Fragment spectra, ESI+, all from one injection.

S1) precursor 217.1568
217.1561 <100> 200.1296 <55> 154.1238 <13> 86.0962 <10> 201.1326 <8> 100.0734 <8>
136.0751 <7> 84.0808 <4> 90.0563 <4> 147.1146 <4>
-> Ion C10H21N2O3+, likely [M+H]+ of C10H20N2O3; structure open. Class: Carboxylic acids and derivatives. (p = 0.86). Retention time: 1.6 min.
Peak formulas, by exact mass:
  217.1561 precursor
  200.1296 C10H18NO3+ (NH3 lost)
  154.1238 C9H16NO+ (CH5NO2 lost)
  147.1146 C6H15N2O2+ (C4H6O lost)
  136.0751 C8H10NO+ (C2H11NO2 lost)
  90.0563 C3H8NO2+
  86.0962 C5H12N+
  84.0808 C5H10N+

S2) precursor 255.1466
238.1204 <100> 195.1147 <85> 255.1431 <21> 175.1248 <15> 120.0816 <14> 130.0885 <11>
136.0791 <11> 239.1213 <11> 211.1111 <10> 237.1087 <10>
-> Ion C11H19N4O3+, likely [M+H]+ of C11H18N4O3; structure open. A better scan would help confirm this. (p = 0.73). Retention time: 1.7 min.
Candidates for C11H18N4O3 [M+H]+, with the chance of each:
  0.20 NC(=O)NCCCC1NC(=O)C2CCCN2C1=O (in silico)
  0.80 none of these
Peak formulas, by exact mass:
  238.1204 C11H16N3O3+ (NH3 lost)
  211.1111 C10H15N2O3+ (CH4N2 lost)
  195.1147 C10H15N2O2+ (CH4N2O lost)
  130.0885 C6H12NO2+
  120.0816 C8H10N+

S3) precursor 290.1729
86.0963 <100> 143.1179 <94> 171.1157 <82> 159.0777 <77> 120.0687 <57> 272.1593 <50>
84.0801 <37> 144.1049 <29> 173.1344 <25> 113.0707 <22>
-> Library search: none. Tentative formulas, best first: C12H24N3O5+, score 0.42. Low-mass fragments fit 86.0963 C5H12N+, 84.0801 C5H10N+. Commonly read as 86.0963 (leucine or isoleucine immonium), 84.0801 (lysine or pipecolate immonium), though other structures fit. Retention time: 1.7 min.

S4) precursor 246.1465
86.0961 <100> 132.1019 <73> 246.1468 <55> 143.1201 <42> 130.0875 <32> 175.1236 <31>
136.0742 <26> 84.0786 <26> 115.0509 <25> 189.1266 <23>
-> Ion C10H20N3O4+, likely [M+H]+ of C10H19N3O4; structure open. Class: Carboxylic acids and derivatives. (p = 0.88). Retention time: 1.7 min.
Candidates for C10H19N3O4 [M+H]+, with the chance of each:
  0.38 Gly-Gly-Ile, CCC(C)C(NC(=O)CNC(=O)CN)C(=O)O
  0.05 Gly-Gly-Leu, CC(C)CC(NC(=O)CNC(=O)CN)C(=O)O
  0.57 none of these
Peak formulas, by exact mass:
  246.1468 precursor
  189.1266 C8H17N2O3+ (C2H3NO lost)
  143.1201 C7H15N2O+
  132.1019 C6H14NO2+
  130.0875 C6H12NO2+
  115.0509 C4H7N2O2+
  86.0961 C5H12N+

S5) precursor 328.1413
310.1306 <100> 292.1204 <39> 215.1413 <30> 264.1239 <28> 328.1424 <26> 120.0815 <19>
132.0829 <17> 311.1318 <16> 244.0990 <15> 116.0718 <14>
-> Ion C15H22NO7+, likely [M+H]+ of C15H21NO7; structure open. (p = 0.83). Retention time: 1.7 min.
Candidates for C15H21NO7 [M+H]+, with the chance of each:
  0.11 O=CC(NC(Cc1ccccc1)C(=O)O)C(O)C(O)C(O)CO
  0.89 none of these
Peak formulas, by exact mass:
  328.1424 precursor
  310.1306 C15H20NO6+ (H2O lost)
  292.1204 C15H18NO5+ (2 H2O lost)
  264.1239 C14H18NO4+ (CH2O2 + H2O lost)
  244.0990 C14H14NO3+ (CH8O4 lost)
  132.0829 C9H10N+
  120.0815 C8H10N+
  116.0718 C5H10NO2+

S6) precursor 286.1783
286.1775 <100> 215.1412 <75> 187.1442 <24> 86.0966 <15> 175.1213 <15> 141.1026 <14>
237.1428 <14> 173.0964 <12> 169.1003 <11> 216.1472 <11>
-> Tentatively Ala-Pro-Val, CC(N)C(=O)N1CCCC1C(=O)NC(C(=O)O)C(C)C or a related isomer (C13H23N3O4, [M+H]+). Class: Carboxylic acids and derivatives. A better scan would help confirm this. (p = 0.56). Retention time: 1.7 min.
Candidates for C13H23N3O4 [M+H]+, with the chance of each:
  0.56 Ala-Pro-Val, CC(N)C(=O)N1CCCC1C(=O)NC(C(=O)O)C(C)C
  0.44 none of these
Peak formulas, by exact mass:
  286.1775 precursor
  215.1412 C10H19N2O3+ (C3H5NO lost)
  187.1442 C9H19N2O2+ (C4H5NO2 lost)
  173.0964 C12H13O+
  141.1026 C7H13N2O+
  86.0966 C5H12N+

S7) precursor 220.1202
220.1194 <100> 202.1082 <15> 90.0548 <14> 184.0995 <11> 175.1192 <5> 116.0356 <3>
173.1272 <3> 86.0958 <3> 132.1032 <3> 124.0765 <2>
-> Ion formula C9H18NO5+; adduct and structure open. A better scan would help confirm this. (p = 0.92). Retention time: 1.7 min.
Candidates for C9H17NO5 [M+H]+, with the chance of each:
  0.45 pantothenic acid, CC(C)(CO)C(O)C(=O)NCCC(=O)O
  0.04 2-[(2,4-dihydroxy-3,3-dimethylbutanoyl)amino]propanoic acid, CC(NC(=O)C(O)C(C)(C)CO)C(=O)O
  0.51 none of these
Peak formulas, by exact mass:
  220.1194 precursor
  202.1082 C9H16NO4+ (H2O lost)
  184.0995 C9H14NO3+ (2 H2O lost)
  132.1032 C6H14NO2+ (C3H4O3 lost)
  124.0765 C7H10NO+ (C2H8O4 lost)
  116.0356 C4H6NO3+
  90.0548 C3H8NO2+
  86.0958 C5H12N+

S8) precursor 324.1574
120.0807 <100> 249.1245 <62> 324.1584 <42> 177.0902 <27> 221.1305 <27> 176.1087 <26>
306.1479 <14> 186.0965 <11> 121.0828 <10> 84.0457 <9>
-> Tentatively Phe-Thr-Gly, CC(O)C(NC(=O)C(N)Cc1ccccc1)C(=O)NCC(=O)O or a related isomer (C15H21N3O5, [M+H]+). (p = 0.51). Retention time: 1.7 min.
Candidates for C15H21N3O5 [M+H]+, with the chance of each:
  0.51 Phe-Thr-Gly, CC(O)C(NC(=O)C(N)Cc1ccccc1)C(=O)NCC(=O)O
  0.49 none of these
Peak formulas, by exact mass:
  324.1584 precursor
  306.1479 C15H20N3O4+ (H2O lost)
  249.1245 C13H17N2O3+ (C2H5NO2 lost)
  221.1305 C12H17N2O2+
  176.1087 C11H14NO+
  120.0807 C8H10N+
  84.0457 C4H6NO+

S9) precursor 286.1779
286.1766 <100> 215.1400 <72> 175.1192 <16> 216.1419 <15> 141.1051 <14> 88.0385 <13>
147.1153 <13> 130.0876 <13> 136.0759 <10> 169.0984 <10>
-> Tentatively Ala-Pro-Val, CC(N)C(=O)N1CCCC1C(=O)NC(C(=O)O)C(C)C or a related isomer (C13H23N3O4, [M+H]+). Class: Carboxylic acids and derivatives. A better scan would help confirm this. (p = 0.57). Retention time: 1.7 min.
Candidates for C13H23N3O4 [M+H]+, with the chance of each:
  0.57 Ala-Pro-Val, CC(N)C(=O)N1CCCC1C(=O)NC(C(=O)O)C(C)C
  0.43 none of these
Peak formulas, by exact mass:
  286.1766 precursor
  215.1400 C10H19N2O3+ (C3H5NO lost)
  169.0984 C8H13N2O2+
  147.1153 C6H15N2O2+
  136.0759 C8H10NO+
  130.0876 C6H12NO2+
  88.0385 C3H6NO2+

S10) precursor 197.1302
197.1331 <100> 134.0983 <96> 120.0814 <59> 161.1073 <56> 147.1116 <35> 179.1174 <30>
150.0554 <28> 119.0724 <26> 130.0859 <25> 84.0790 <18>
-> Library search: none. Tentative formulas, best first: C10H17N2O2+, score 0.77. Under C10H17N2O2+: main product ions: 179.1174 C10H15N2O+, 161.1073 C10H13N2+, 134.0983 C9H12N+, 130.0859 C6H12NO2+, 120.0814 C8H10N+. Retention time: 1.7 min.

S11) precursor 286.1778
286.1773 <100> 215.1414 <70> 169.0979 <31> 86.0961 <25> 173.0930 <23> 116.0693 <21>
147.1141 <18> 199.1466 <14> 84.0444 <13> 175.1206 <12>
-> Tentatively Ala-Pro-Val, CC(N)C(=O)N1CCCC1C(=O)NC(C(=O)O)C(C)C or a related isomer (C13H23N3O4, [M+H]+). Class: Carboxylic acids and derivatives. A better scan would help confirm this. (p = 0.59). Retention time: 1.7 min.
Candidates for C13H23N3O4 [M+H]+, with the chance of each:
  0.59 Ala-Pro-Val, CC(N)C(=O)N1CCCC1C(=O)NC(C(=O)O)C(C)C
  0.41 none of these
Peak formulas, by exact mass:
  286.1773 precursor
  215.1414 C10H19N2O3+ (C3H5NO lost)
  199.1466 C10H19N2O2+ (C3H5NO2 lost)
  173.0930 C7H13N2O3+
  169.0979 C8H13N2O2+
  147.1141 C6H15N2O2+
  116.0693 C5H10NO2+
  86.0961 C5H12N+
  84.0444 C4H6NO+

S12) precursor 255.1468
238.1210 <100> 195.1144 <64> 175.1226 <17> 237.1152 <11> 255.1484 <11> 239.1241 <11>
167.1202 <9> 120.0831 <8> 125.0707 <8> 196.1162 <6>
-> Ion C11H19N4O3+, likely [M+H]+ of C11H18N4O3; structure open. (p = 0.75). Retention time: 1.7 min.
Candidates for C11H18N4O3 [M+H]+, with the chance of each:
  0.22 NC(=O)NCCCC1NC(=O)C2CCCN2C1=O (in silico)
  0.78 none of these
Peak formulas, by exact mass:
  255.1484 precursor
  238.1210 C11H16N3O3+ (NH3 lost)
  195.1144 C10H15N2O2+ (CH4N2O lost)
  167.1202 C9H15N2O+ (C2H4N2O2 lost)
  125.0707 C6H9N2O+
  120.0831 C8H10N+

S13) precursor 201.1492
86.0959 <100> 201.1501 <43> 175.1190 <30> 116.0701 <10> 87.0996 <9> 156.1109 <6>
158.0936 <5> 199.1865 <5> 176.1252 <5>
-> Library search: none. No formula scored well. Retention time: 1.7 min.

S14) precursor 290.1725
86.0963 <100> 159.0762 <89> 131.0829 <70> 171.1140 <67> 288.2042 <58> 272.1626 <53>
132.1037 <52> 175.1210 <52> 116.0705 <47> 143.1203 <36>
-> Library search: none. Tentative formulas, best first: C12H24N3O5+, score 0.84. The first would be C12H23N3O5 as [M+H]+. Under C12H24N3O5+: assigned ions: 272.1626 C12H22N3O4+, 171.1140 C8H15N2O2+, 159.0762 C6H11N2O3+, 143.1203 C7H15N2O+, 132.1037 C6H14NO2+, 131.0829 C5H11N2O2+, 116.0705 C5H10NO2+, 86.0963 C5H12N+. Losses from the precursor: H2O to 272.1626. Retention time: 1.7 min.

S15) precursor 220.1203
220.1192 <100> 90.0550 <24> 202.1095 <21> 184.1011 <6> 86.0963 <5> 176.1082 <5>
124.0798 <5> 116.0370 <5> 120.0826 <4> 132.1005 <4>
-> Tentatively pantothenic acid, CC(C)(CO)C(O)C(=O)NCCC(=O)O or a related isomer (C9H17NO5, [M+H]+). (p = 0.53). Retention time: 1.7 min.
Candidates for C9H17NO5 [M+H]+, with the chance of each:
  0.25 pantothenic acid, CC(C)(CO)C(O)C(=O)NCCC(=O)O
  0.75 none of these
Peak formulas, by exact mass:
  220.1192 precursor
  202.1095 C9H16NO4+ (H2O lost)
  120.0826 C8H10N+
  90.0550 C3H8NO2+
  86.0963 C5H12N+

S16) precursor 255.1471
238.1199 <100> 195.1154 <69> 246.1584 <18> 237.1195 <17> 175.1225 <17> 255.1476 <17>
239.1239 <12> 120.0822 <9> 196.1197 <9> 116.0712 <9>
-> Ion C11H19N4O3+, likely [M+H]+ of C11H18N4O3; structure open. (p = 0.72). Retention time: 1.7 min.
Candidates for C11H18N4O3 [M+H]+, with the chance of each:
  0.22 NC(=O)NCCCC1NC(=O)C2CCCN2C1=O (in silico)
  0.78 none of these
Peak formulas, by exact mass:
  255.1476 precursor
  238.1199 C11H16N3O3+ (NH3 lost)
  195.1154 C10H15N2O2+ (CH4N2O lost)
  120.0822 C8H10N+
  116.0712 C5H10NO2+

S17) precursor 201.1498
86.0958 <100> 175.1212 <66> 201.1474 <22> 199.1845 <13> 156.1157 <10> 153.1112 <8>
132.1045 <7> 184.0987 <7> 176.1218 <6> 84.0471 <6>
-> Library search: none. No formula scored well. Low-mass fragments fit 132.1045 C6H14NO2+. Retention time: 1.7 min.

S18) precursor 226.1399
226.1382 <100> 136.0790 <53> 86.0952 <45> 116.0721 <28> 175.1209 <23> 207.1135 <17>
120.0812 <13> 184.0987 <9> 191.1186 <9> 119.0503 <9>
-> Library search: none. No formula scored well. Low-mass fragments fit 86.0952 C5H12N+. Commonly read as 86.0952 (leucine or isoleucine immonium), though other structures fit. Retention time: 1.7 min.

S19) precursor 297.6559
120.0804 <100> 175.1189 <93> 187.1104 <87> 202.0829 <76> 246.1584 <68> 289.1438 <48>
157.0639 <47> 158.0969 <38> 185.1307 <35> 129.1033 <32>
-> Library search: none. No formula scored well. Retention time: 1.8 min.

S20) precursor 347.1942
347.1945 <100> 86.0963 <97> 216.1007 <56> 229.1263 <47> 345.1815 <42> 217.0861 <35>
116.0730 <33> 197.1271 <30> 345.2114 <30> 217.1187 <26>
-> Tentative composition C14H27N4O6+. A better scan would help confirm this. (p = 0.81). Retention time: 1.8 min.
Candidates, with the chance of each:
  0.10 Ser-Gln-Leu, CC(C)CC(NC(=O)C(CCC(N)=O)NC(=O)C(N)CO)C(=O)O as [M+H]+
  0.04 Ser-Gln-Ile, CCC(C)C(NC(=O)C(CCC(N)=O)NC(=O)C(N)CO)C(=O)O as [M+H]+
  0.03 COC(=O)C=CC(=O)NCC(NC(=O)C(N)CC(C)C)C(=O)O as [M+NH4]+
  0.83 none of these
Peak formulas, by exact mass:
  347.1945 precursor
  217.1187 C9H17N2O4+
  197.1271 C5H17N4O4+
  116.0730 C5H10NO2+
  86.0963 C5H12N+

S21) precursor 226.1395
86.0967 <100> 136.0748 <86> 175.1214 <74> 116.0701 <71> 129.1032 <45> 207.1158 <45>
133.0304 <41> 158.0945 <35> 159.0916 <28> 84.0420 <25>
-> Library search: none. No formula scored well. Low-mass fragments fit 116.0701 C5H10NO2+, 86.0967 C5H12N+. Commonly read as 86.0967 (leucine or isoleucine immonium), though other structures fit. Retention time: 1.8 min.

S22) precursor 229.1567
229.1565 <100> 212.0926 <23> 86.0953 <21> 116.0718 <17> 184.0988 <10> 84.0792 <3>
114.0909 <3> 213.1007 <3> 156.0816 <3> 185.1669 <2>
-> Ion C11H21N2O3+, likely [M+H]+ of C11H20N2O3; structure open. Class: Carboxylic acids and derivatives. (p = 0.91). Retention time: 1.8 min.
Peak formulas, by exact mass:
  229.1565 precursor
  185.1669 C10H21N2O+ (CO2 lost)
  184.0988 C9H14NO3+ (C2H7N lost)
  116.0718 C5H10NO2+
  114.0909 C6H12NO+
  86.0953 C5H12N+

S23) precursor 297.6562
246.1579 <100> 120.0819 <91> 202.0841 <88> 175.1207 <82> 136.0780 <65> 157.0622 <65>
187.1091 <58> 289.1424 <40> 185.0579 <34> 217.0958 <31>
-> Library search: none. No formula scored well. Retention time: 1.8 min.

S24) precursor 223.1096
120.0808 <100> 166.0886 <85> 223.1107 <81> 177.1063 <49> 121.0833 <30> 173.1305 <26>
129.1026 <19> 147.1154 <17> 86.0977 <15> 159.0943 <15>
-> Likely Glycyl-phenylalanine, NCC(=O)NC(Cc1ccccc1)C(=O)O or a close isomer (C11H14N2O3, [M+H]+). Class: Carboxylic acids and derivatives. (p = 0.89). Retention time: 1.8 min.
Candidates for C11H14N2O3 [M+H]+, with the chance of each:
  0.89 Glycyl-phenylalanine, NCC(=O)NC(Cc1ccccc1)C(=O)O
  0.11 none of these
Peak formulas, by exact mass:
  223.1107 precursor
  166.0886 C9H12NO2+ (C2H3NO lost)
  159.0943 C10H11N2+ (CH2O2 + H2O lost)
  120.0808 C8H10N+
  86.0977 C5H12N+

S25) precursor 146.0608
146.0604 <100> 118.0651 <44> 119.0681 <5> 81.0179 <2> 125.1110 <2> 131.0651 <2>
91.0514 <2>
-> Ion formula C9H8NO+; adduct and structure open. A better scan would help confirm this. (p = 0.98). Retention time: 1.8 min.
Peak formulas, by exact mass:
  146.0604 precursor
  118.0651 C8H8N+ (CO lost)

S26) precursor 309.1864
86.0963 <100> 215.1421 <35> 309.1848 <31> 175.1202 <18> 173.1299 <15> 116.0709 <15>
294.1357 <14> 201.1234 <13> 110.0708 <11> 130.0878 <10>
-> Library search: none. No formula scored well. Low-mass fragments fit 116.0709 C5H10NO2+, 86.0963 C5H12N+. Commonly read as 86.0963 (leucine or isoleucine immonium), though other structures fit. Retention time: 1.8 min.

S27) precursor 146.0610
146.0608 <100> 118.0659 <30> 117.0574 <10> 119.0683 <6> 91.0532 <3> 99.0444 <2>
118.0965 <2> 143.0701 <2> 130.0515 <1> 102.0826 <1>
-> Ion formula C9H8NO+; adduct and structure open. A better scan would help confirm this. (p = 0.98). Retention time: 1.9 min.
Peak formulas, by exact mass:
  146.0608 precursor
  118.0659 C8H8N+ (CO lost)
  91.0532 C7H7+ (C2HNO lost)

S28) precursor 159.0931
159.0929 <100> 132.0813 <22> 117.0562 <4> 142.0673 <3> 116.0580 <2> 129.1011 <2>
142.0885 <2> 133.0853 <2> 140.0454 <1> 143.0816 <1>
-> Ion C10H11N2+, likely [M+H]+ of C10H10N2; structure open. Class: Indoles and derivatives. A better scan would help confirm this. (p = 0.88). Retention time: 1.9 min.
Candidates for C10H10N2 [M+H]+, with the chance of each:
  0.35 1,2,3,4-tetrahydropyrrolo[2,3-b]indole, c1ccc2c3c([nH]c2c1)NCC3
  0.13 3-(aziridin-2-yl)-1H-indole, c1ccc2c(C3CN3)c[nH]c2c1
  0.07 2-(1H-indol-3-yl)ethanimine, N=CCc1c[nH]c2ccccc12
  0.45 none of these
Peak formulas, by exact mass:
  142.0673 C10H8N+ (NH3 lost)
  132.0813 C9H10N+ (HCN lost)

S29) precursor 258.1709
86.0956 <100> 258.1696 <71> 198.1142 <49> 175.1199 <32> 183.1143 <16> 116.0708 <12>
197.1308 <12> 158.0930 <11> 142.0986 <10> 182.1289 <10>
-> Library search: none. Tentative formulas, best first: C13H24NO4+, score 0.51. The first would be C13H23NO4 as [M+H]+. Under C13H24NO4+: assigned ions: 198.1142 C10H16NO3+, 116.0708 C5H10NO2+, 86.0956 C5H12N+. Retention time: 1.9 min.

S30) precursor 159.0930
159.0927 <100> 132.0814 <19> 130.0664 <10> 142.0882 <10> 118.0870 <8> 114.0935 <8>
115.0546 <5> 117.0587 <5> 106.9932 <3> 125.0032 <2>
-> Ion C10H11N2+, likely [M+H]+ of C10H10N2; structure open. (p = 0.76). Retention time: 1.9 min.
Candidates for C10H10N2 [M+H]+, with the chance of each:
  0.29 1,5-Naphthalenediamine, Nc1cccc2c(N)cccc12
  0.10 Nicotyrine, Cn1cccc1-c1cccnc1
  0.61 none of these
Peak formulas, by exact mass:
  159.0927 precursor
  132.0814 C9H10N+ (HCN lost)
  130.0664 C9H8N+ (CH3N lost)
  115.0546 C9H7+ (CH4N2 lost)

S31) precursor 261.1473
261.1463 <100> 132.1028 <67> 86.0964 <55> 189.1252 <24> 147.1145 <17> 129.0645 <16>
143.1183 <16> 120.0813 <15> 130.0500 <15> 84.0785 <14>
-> Likely gamma-Glutamylleucine, CC(C)CC(NC(=O)CCC(N)C(=O)O)C(=O)O or a close isomer (C11H20N2O5, [M+H]+). Class: Carboxylic acids and derivatives. (p = 0.74). Retention time: 1.9 min.
Candidates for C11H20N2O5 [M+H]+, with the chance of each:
  0.17 gamma-Glutamylleucine, CC(C)CC(NC(=O)CCC(N)C(=O)O)C(=O)O
  0.17 gamma-Glu-Ile, CCC(C)C(NC(=O)CCC(N)C(=O)O)C(=O)O
  0.66 none of these
Peak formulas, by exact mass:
  261.1463 precursor
  189.1252 C8H17N2O3+ (C3H4O2 lost)
  147.1145 C6H15N2O2+
  143.1183 C7H15N2O+
  132.1028 C6H14NO2+
  130.0500 C5H8NO3+
  120.0813 C8H10N+
  86.0964 C5H12N+

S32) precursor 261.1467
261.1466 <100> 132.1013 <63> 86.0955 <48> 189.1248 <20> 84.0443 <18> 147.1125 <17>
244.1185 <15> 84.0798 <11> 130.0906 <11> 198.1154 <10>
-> Likely gamma-Glutamylleucine, CC(C)CC(NC(=O)CCC(N)C(=O)O)C(=O)O or a close isomer (C11H20N2O5, [M+H]+). Class: Carboxylic acids and derivatives. (p = 0.73). Retention time: 1.9 min.
Candidates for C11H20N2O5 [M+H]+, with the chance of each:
  0.29 gamma-Glutamylleucine, CC(C)CC(NC(=O)CCC(N)C(=O)O)C(=O)O
  0.17 gamma-Glu-Ile, CCC(C)C(NC(=O)CCC(N)C(=O)O)C(=O)O
  0.05 2-[[(4S)-4-amino-4-carboxybutanoyl]amino]hexanoic acid, CCCCC(NC(=O)CCC(N)C(=O)O)C(=O)O
  0.49 none of these
Peak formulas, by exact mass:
  261.1466 precursor
  244.1185 C11H18NO5+ (NH3 lost)
  198.1154 C10H16NO3+ (CH5NO2 lost)
  189.1248 C8H17N2O3+ (C3H4O2 lost)
  147.1125 C6H15N2O2+
  132.1013 C6H14NO2+
  86.0955 C5H12N+
  84.0798 C5H10N+
  84.0443 C4H6NO+

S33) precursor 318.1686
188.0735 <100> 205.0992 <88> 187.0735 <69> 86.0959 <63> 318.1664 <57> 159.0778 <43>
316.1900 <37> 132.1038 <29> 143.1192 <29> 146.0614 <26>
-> Ion C13H24N3O6+, likely [M+H]+ of C13H23N3O6; structure open. A better scan would help confirm this. (p = 0.90). Retention time: 1.9 min.
Peak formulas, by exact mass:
  318.1664 precursor
  205.0992 C11H13N2O2+
  188.0735 C11H10NO2+
  187.0735 C7H11N2O4+
  159.0778 C6H11N2O3+
  146.0614 C9H8NO+
  143.1192 C7H15N2O+
  132.1038 C6H14NO2+
  86.0959 C5H12N+

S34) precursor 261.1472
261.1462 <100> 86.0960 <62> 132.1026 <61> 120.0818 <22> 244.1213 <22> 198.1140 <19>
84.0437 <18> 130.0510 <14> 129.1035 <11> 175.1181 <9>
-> Tentatively gamma-Glutamylleucine, CC(C)CC(NC(=O)CCC(N)C(=O)O)C(=O)O or a related isomer (C11H20N2O5, [M+H]+). Class: Carboxylic acids and derivatives. (p = 0.52). Retention time: 1.9 min.
Candidates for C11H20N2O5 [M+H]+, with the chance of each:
  0.52 gamma-Glutamylleucine, CC(C)CC(NC(=O)CCC(N)C(=O)O)C(=O)O
  0.14 gamma-Glu-Ile, CCC(C)C(NC(=O)CCC(N)C(=O)O)C(=O)O
  0.34 none of these
Peak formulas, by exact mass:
  261.1462 precursor
  244.1213 C11H18NO5+ (NH3 lost)
  198.1140 C10H16NO3+ (CH5NO2 lost)
  132.1026 C6H14NO2+
  130.0510 C5H8NO3+
  129.1035 C6H13N2O+
  120.0818 C8H10N+
  86.0960 C5H12N+
  84.0437 C4H6NO+

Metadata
Organism: Mus musculus
Instrument: maXis
Preparation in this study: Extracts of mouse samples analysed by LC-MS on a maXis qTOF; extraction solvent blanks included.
Genotype: Rag1 knockout
Model: MUP-uPA
Title: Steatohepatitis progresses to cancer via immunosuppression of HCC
Tags: HCC, NAFLD, NASH
